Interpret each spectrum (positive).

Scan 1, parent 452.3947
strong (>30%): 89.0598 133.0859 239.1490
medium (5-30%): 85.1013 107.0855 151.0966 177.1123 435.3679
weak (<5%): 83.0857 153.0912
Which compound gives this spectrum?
[M+NH4]+ of C24H50O6; a weak lead is CCCCCCCCCCCCCCOCCOCCOCCOCCOCCO or something close to it. Class: Organooxygen compounds. RT = 687 s.
Peak formulas, by exact mass: 83.0857 = C6H11+ | 85.1013 = C6H13+ | 107.0855 = C8H11+ | 151.0966 = C6H15O4+ | 153.0912 = C9H13O2+ | 239.1490 = C10H23O6+ | 435.3679 = C24H51O6+ (NH3 lost)
Possible structures for C24H50O6 [M+NH4]+ (probability): CCCCCCCCCCCCCCOCCOCCOCCOCCOCCO: 22% | not listed: 78%

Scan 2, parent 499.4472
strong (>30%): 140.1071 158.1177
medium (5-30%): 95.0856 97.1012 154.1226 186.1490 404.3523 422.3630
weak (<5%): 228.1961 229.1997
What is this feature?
Probably CAR 22:1, C29H55NO4, as [M+NH4]+. RT = 685 s.
Peak formulas, by exact mass: 95.0856 = C7H11+ | 97.1012 = C7H13+ | 140.1071 = C8H14NO+ | 154.1226 = C9H16NO+ | 158.1177 = C8H16NO2+ | 186.1490 = C10H20NO2+ | 228.1961 = C13H26NO2+ | 404.3523 = C26H46NO2+ (C3H13NO2 lost) | 422.3630 = C26H48NO3+ (C3H11NO lost)

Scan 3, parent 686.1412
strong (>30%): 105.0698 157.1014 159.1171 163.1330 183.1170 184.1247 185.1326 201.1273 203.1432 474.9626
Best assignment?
Low-mass fragments fit 163.1330 C8H19O3+, 159.1171 C12H15+, 157.1014 C12H13+, 105.0698 C8H9+. RT = 685 s

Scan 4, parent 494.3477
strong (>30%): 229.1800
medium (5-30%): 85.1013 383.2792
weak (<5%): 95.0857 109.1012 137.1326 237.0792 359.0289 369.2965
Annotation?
Tentative formulas, best first: C28H48NO6+, score 0.86. Under C28H48NO6+: peaks explained: 383.2792 C22H39O5+, 229.1800 C13H25O3+, 109.1012 C8H13+, 85.1013 C6H13+. RT = 688 s

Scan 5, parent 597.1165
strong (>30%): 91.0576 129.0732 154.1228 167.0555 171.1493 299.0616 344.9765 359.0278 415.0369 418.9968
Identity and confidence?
Likely siloxane background ion. A better scan would help confirm this. RT = 685 s

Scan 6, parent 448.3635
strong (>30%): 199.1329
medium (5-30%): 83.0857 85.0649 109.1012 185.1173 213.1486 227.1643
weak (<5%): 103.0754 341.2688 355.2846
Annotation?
Best ion formula, uncertain: C24H50NO6+. A better scan would help confirm this. RT = 683 s.
Peak formulas, by exact mass: 83.0857 = C6H11+ | 85.0649 = C5H9O+ | 103.0754 = C5H11O2+ | 109.1012 = C8H13+ | 185.1173 = C10H17O3+ | 199.1329 = C11H19O3+ | 213.1486 = C12H21O3+ | 227.1643 = C13H23O3+

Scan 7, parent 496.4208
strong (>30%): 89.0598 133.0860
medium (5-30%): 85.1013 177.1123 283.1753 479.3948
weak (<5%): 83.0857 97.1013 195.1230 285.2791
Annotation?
Likely formula C26H54O7 ([M+NH4]+, ion C26H58NO7+). RT = 686 s.
Peak formulas, by exact mass: 85.1013 = C6H13+ | 97.1013 = C7H13+ | 283.1753 = C12H27O7+ | 479.3948 = C26H55O7+ (NH3 lost)
Possible structures for C26H54O7 [M+NH4]+ (probability): 3,6,9,12,15,18-Hexaoxadotriacontan-1-ol, CCCCCCCCCCCCCCOCCOCCOCCOCCOCCOCCO: 30% | CCCCCCCCCCCCC(C)OCCOCCOCCOCCOCCOCCO (in silico): 7% | not listed: 63%

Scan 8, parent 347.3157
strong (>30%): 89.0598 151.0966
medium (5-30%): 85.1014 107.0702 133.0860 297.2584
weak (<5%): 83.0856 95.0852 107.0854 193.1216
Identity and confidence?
[M+H]+ of C20H42O4; probably 2-[2-(2-tetradecoxyethoxy)ethoxy]ethanol, CCCCCCCCCCCCCCOCCOCCOCCO or a near isomer. Class: Organooxygen compounds. RT = 688 s.
Peak formulas, by exact mass: 83.0856 = C6H11+ | 85.1014 = C6H13+ | 107.0702 = C4H11O3+ | 151.0966 = C6H15O4+
Possible structures for C20H42O4 [M+H]+ (probability): 2-[2-(2-tetradecoxyethoxy)ethoxy]ethanol, CCCCCCCCCCCCCCOCCOCCOCCO: 71% | not listed: 29%

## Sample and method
Source given for the study: environmental samples
Mass spectrometer: Q Exactive
Preparation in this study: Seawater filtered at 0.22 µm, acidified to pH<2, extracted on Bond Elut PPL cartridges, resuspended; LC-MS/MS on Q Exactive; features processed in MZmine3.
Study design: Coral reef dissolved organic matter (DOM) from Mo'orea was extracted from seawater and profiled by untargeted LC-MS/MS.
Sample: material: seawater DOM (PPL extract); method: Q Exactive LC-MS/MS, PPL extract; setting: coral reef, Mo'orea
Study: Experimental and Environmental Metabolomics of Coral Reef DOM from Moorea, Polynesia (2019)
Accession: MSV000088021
